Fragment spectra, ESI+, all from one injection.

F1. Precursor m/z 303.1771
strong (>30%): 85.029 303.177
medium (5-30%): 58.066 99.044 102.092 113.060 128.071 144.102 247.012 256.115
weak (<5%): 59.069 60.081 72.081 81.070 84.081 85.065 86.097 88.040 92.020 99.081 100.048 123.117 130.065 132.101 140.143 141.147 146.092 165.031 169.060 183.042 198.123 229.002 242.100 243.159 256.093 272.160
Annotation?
Best ion formula, uncertain: C13H28NaO6+. Another ion of the same compound would help confirm this. Retention time: 109 s.

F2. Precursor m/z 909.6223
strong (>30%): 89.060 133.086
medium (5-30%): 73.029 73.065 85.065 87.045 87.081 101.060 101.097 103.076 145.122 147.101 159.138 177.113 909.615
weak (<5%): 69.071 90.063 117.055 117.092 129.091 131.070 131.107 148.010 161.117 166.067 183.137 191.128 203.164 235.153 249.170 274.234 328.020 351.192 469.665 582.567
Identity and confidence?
Small ions: 133.086 C6H13O3+, 103.076 C5H11O2+, 101.097 C6H13O+, 101.060 C5H9O2+, 89.060 C4H9O2+, 87.081 C5H11O+, 87.045 C4H7O2+, 85.065 C5H9O+, 73.065 C4H9O+, 73.029 C3H5O2+. Commonly read as 133.086 (polyethylene glycol unit), 89.060 (polyethylene glycol unit), though other structures fit. Retention time: 120 s.

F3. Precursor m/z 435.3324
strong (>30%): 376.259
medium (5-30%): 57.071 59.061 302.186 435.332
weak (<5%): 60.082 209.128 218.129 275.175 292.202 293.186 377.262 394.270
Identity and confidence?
Mass differences fit C3H9N to 376.259. Formula candidates: C24H43N4O3+ 0.15. Retention time: 122 s.

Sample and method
Organism or sample type: Homo sapiens
Mass spectrometer: Q-Exactive MS
Study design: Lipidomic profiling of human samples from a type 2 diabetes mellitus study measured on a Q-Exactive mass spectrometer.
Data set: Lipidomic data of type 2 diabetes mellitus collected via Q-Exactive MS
